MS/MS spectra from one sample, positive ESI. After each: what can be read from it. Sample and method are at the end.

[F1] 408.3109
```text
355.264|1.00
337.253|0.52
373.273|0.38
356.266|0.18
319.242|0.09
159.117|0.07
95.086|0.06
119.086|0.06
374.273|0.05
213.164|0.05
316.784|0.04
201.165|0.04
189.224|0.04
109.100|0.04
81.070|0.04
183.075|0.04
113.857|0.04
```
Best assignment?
Likely 7alpha-hydroxy-3-oxo-5beta-cholan-24-oate, CC(CCC(=O)O)C1CCC2C3C(O)CC4CC(=O)CCC4(C)C3CCC12C or a close isomer (C24H38O4, [M+NH4]+). RT = 5.8 min.
Peak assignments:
m/z 81.070 C6H9+
m/z 95.086 C7H11+
m/z 109.100 C8H13+
m/z 119.086 C9H11+
m/z 159.117 C12H15+
m/z 201.165 C15H21+
m/z 213.164 C16H21+
m/z 319.242 C24H31+ (loss of H11NO4)
m/z 337.253 C24H33O+ (loss of H9NO3)
m/z 355.264 C24H35O2+ (loss of 2 H2O + NH3)
m/z 373.273 C24H37O3+ (loss of H2O + NH3)
Chance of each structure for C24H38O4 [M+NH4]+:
12alpha-hydroxy-3-oxo-5beta-cholan-24-oate, CC(CCC(=O)O)C1CCC2C3CCC4CC(=O)CCC4(C)C3CC(O)C12C, p=28%
7alpha-hydroxy-3-oxo-5beta-cholan-24-oate, CC(CCC(=O)O)C1CCC2C3C(O)CC4CC(=O)CCC4(C)C3CCC12C, p=21%
CC(CCC(=O)O)C1CCC2C3CC(=O)C4CC(O)CCC4(C)C3CCC12C, p=3%
none of these, p=48%

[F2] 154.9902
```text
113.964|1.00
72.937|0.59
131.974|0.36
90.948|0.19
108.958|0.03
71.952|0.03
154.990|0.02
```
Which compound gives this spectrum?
Reads as inorganic or metal-containing ion. RT = 5.8 min

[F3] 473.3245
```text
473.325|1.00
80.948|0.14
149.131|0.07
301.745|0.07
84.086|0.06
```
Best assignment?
Tentative composition C29H45O5+. A better scan would help confirm this. RT = 5.8 min

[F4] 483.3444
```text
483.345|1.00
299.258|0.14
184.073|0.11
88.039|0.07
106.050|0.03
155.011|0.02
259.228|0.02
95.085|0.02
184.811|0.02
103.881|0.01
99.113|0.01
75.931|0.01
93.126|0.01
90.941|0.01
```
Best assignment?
Small ions: 106.050 C3H8NO3+, 95.085 C7H11+, 88.039 C3H6NO2+. RT = 5.8 min

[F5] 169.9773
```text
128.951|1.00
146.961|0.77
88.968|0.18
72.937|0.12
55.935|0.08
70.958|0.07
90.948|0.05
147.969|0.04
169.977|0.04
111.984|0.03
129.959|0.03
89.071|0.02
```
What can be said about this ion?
Reads as inorganic or metal-containing ion. RT = 5.8 min

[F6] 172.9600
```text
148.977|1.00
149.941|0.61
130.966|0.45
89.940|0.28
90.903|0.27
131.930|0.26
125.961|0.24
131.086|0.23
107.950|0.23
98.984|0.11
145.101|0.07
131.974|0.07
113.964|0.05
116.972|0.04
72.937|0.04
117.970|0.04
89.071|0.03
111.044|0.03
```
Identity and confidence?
Reads as inorganic or metal-containing ion. RT = 5.9 min

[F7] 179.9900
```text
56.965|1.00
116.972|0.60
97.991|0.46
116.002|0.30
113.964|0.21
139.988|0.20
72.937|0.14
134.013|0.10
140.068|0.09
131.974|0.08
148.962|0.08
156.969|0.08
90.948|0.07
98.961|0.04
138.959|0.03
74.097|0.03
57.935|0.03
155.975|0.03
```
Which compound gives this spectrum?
Reads as inorganic or metal-containing ion. RT = 5.9 min

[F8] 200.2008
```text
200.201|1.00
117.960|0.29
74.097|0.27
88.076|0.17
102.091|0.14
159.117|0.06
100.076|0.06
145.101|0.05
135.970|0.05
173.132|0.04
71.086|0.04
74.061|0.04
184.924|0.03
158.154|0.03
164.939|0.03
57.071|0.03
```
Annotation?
Likely formula C12H25NO ([M+H]+, ion C12H26NO+). Likely class: Fatty Acyls. RT = 6.0 min.
Peak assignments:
m/z 57.071 C4H9+
m/z 71.086 C5H11+
m/z 74.061 C3H8NO+
m/z 74.097 C4H12N+
m/z 88.076 C4H10NO+
m/z 100.076 C5H10NO+
m/z 102.091 C5H12NO+ (loss of C7H14)
m/z 158.154 C9H20NO+ (loss of C3H6)
m/z 200.201 C12H26NO+ precursor
Chance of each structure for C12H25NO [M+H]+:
N,N-diethyloctanamide, CCCCCCCC(=O)N(CC)CC, p=9%
Dodecanamide, CCCCCCCCCCCC(N)=O, p=7%
none of these, p=84%

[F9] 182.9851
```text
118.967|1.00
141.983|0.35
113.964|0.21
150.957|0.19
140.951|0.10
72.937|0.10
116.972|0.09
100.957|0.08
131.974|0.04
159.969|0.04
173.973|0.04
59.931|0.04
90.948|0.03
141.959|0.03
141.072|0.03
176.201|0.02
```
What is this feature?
Reads as inorganic or metal-containing ion. RT = 6.0 min

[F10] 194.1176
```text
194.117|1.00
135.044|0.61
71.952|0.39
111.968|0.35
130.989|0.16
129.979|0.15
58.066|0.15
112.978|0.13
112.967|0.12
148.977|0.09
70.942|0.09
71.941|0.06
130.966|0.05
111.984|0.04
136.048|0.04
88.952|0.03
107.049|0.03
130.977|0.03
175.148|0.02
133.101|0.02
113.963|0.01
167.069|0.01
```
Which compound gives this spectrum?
Likely formula C11H16NO2 ([M]+, ion C11H16NO2+). RT = 6.0 min

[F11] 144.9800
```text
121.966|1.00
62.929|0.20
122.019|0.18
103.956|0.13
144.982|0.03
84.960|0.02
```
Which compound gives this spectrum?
Reads as inorganic or metal-containing ion. RT = 6.0 min

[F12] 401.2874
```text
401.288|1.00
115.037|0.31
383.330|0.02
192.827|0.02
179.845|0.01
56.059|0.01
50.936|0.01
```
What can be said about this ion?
Likely formula C20H42O6 ([M+Na]+, ion C20H42NaO6+). A better scan would help confirm this. RT = 6.0 min.
Peak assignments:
m/z 115.037 C3H8NaO3+
m/z 401.288 C20H42NaO6+ precursor

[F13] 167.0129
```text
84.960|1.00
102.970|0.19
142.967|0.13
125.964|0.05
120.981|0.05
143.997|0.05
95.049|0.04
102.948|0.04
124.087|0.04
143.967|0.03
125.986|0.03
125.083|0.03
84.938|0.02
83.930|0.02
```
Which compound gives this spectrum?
Reads as inorganic or metal-containing ion. RT = 6.1 min

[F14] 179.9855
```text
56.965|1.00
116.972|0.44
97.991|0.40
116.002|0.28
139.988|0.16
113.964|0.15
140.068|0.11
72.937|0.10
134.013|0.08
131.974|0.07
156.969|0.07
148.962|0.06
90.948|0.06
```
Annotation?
Reads as inorganic or metal-containing ion. RT = 6.2 min

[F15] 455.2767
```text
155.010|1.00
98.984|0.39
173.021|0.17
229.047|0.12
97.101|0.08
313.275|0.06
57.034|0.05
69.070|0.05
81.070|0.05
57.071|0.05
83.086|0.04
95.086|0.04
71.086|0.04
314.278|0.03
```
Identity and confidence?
A weak lead: LPG O-15:1, C21H43O8P, [M+H]+. RT = 6.2 min.
Peak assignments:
m/z 57.034 C3H5O+
m/z 57.071 C4H9+
m/z 69.070 C5H9+
m/z 81.070 C6H9+
m/z 83.086 C6H11+
m/z 97.101 C7H13+
m/z 98.984 H4O4P+
m/z 155.010 C3H8O5P+
m/z 173.021 C3H10O6P+
m/z 229.047 C6H14O7P+
m/z 313.275 C19H37O3+

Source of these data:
Organism: Rattus
Mass spectrometer: Q Exactive
Preparation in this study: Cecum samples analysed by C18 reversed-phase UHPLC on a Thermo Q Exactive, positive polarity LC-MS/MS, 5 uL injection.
Material: cecum
Method: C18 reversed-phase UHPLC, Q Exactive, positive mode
Data set: SEED - Rat Cecum
